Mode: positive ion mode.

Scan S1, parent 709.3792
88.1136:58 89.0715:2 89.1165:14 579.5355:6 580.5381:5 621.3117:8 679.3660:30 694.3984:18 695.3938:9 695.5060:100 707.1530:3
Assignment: Precursor loses CH2O to 679.3660. Small ions: 88.1136 C5H14N+. No confident formula. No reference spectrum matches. Retention time: 4.7 min.

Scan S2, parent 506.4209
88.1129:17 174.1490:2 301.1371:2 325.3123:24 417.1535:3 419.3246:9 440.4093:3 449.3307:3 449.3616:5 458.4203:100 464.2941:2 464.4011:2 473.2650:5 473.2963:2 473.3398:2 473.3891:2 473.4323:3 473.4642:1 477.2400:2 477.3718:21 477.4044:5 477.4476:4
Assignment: Tentative formulas, best first: C31H56NO4+ 0.67. Assuming C31H56NO4+: assigned ions: 449.3616 C28H49O4+, 325.3123 C21H41O2+, 88.1129 C5H14N+. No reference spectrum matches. Retention time: 4.9 min.

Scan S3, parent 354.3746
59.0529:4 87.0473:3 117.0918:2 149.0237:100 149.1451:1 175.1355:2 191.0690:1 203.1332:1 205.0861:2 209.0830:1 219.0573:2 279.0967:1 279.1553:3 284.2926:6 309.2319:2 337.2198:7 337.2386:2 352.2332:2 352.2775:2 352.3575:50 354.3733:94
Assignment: Best ion formula, uncertain: C23H48NO+. This spectrum alone may not be enough to confirm it. Retention time: 5.0 min.

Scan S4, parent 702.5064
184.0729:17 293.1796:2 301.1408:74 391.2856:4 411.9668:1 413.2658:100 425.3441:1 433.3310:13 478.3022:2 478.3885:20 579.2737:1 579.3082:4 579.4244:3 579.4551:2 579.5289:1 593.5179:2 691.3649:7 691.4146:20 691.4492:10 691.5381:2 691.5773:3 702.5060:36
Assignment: Likely formula C38H72NO8P ([M+H]+, ion C38H73NO8P+). A better scan would help confirm this. Retention time: 5.0 min.
Peak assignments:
  184.0729 = C5H15NO4P+
  301.1408 = C11H26O7P+
  413.2658 = C19H42O7P+
  433.3310 = C27H45O4+
  478.3885 = C29H52NO4+
  702.5060 = precursor

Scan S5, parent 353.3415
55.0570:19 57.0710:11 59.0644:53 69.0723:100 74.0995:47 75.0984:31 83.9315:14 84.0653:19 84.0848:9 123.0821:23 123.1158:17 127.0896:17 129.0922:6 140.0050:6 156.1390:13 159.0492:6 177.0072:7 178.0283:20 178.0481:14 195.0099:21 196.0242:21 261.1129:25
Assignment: Small ions: 123.0821 C8H11O+, 57.0710 C4H9+. No confident formula. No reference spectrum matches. Retention time: 5.1 min.

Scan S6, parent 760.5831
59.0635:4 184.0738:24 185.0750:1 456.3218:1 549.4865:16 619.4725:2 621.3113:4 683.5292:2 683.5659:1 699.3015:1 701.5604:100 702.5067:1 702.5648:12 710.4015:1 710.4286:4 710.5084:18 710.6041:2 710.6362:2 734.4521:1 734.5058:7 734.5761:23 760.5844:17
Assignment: Best ion formula, uncertain: C42H83NO8P+. Much of the strong signal is not assigned to this ion. Retention time: 5.1 min.

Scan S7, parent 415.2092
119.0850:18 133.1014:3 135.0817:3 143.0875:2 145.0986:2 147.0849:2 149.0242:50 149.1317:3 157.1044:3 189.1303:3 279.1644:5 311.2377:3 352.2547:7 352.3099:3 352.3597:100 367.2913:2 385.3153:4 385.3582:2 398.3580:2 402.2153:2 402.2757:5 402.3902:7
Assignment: Best ion formula, uncertain: C22H32NaO6+. Much of the strong signal is not assigned to this ion. Retention time: 5.2 min.

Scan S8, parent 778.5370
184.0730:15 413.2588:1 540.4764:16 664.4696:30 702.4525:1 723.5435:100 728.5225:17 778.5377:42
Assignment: Best ion formula, uncertain: C44H77NO8P+. Retention time: 5.2 min.

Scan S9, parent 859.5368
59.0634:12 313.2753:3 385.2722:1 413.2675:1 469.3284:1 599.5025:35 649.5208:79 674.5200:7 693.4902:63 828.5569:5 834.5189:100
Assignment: Best ion formula, uncertain: C45H80O13P+. Retention time: 5.3 min.

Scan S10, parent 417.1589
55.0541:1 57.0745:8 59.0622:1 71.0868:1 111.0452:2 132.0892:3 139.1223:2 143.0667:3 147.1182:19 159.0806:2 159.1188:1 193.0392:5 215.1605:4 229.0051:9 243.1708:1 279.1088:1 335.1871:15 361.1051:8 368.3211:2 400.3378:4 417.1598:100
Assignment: Small ions: 147.1182 C11H15+, 55.0541 C4H7+. No confident formula. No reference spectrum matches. Retention time: 5.3 min.

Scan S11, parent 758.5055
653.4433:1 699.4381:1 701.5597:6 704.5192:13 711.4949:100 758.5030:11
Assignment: Best ion formula, uncertain: C42H74NNaO7P+. This ion alone may not settle the call. Retention time: 5.3 min.

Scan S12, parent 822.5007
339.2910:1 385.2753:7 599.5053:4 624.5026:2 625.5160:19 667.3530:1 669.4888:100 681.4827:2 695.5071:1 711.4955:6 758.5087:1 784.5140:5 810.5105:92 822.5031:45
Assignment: Best ion formula, uncertain: C48H69N3NaO7+. This ion alone may not settle the call. Retention time: 5.3 min.
Peak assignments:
  625.5160 = C43H65N2O+
  822.5031 = precursor

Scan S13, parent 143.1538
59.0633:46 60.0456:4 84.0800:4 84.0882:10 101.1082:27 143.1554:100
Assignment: Likely formula C8H18N2 ([M+H]+, ion C8H19N2+). Retention time: 5.4 min.

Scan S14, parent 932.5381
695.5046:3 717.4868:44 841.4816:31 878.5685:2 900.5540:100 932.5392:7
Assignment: Best ion formula, uncertain: C52H80NNaO10P+. This ion alone may not settle the call. Retention time: 5.5 min.

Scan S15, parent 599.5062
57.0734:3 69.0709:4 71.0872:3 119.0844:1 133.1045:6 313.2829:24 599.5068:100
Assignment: Small ions: 71.0872 C5H11+, 69.0709 C5H9+. No confident formula. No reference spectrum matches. Retention time: 5.5 min.

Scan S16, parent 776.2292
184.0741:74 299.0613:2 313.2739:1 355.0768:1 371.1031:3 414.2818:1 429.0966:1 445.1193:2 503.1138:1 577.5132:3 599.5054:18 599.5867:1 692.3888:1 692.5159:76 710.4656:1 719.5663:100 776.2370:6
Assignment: Reads as siloxane background ion. A better scan would help confirm this. Retention time: 5.5 min.

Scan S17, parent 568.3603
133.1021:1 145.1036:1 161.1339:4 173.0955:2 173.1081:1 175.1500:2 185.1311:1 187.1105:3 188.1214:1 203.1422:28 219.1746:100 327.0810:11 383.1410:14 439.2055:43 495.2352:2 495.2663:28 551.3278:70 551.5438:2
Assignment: Best ion formula, uncertain: C34H51NO4P+. A better scan would help confirm this. Retention time: 5.6 min.
Peak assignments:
  203.1422 = C14H19O+
  219.1746 = C15H23O+
  327.0810 = C18H16O4P+
  383.1410 = C22H24O4P+
  439.2055 = C26H32O4P+
  495.2663 = C30H40O4P+
  551.3278 = C34H48O4P+
Ranked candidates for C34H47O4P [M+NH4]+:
  bis(2,4-ditert-butylphenyl) phenyl phosphate, CC(C)(C)c1ccc(OP(=O)(Oc2ccccc2)Oc2ccc(C(C)(C)C)cc2C(C)(C)C)c(C(C)(C)C)c1: 14%
  CC(C)(C)c1ccc(OP(=O)(Oc2ccc(C(C)(C)C)cc2)Oc2ccc(C(C)(C)C)cc2C(C)(C)C)cc1 (in silico): 7%
  something else: 79%

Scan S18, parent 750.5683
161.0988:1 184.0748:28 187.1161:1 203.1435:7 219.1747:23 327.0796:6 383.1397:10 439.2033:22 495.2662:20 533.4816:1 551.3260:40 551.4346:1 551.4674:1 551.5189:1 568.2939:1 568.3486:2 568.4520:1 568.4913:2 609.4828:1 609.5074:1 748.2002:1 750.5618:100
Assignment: Tentative formulas, best first: C47H76NO6+ 0.12. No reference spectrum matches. Retention time: 5.7 min.

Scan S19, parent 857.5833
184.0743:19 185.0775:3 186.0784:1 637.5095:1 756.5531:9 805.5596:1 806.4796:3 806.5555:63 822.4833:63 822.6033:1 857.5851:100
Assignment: Best ion formula, uncertain: C49H82N2O8P+. A better scan would help confirm this. Retention time: 5.7 min.

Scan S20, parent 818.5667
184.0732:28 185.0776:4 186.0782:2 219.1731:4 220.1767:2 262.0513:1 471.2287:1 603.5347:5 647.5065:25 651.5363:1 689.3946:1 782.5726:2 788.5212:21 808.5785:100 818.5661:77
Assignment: Best ion formula, uncertain: C47H81NO8P+. Retention time: 5.9 min.

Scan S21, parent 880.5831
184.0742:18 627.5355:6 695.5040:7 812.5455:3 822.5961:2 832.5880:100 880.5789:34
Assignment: Best ion formula, uncertain: C45H87NO13P+. A better scan would help confirm this. Retention time: 6.0 min.

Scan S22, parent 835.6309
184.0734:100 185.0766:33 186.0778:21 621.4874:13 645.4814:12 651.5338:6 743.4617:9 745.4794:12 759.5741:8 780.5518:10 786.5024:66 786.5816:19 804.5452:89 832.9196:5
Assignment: Tentatively the lipid PC O-40:7 (C48H84NO7P, [M+NH4]+). Retention time: 6.2 min.

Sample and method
Organism or sample type: Mus musculus
Method: QTOF positive mode
Sex: male
Time: 1 year old
Material: retinal tissue
Genotype: ABCA1/ABCG1 double knockout, RPE specific (Tyrosinase Cre)
Dataset: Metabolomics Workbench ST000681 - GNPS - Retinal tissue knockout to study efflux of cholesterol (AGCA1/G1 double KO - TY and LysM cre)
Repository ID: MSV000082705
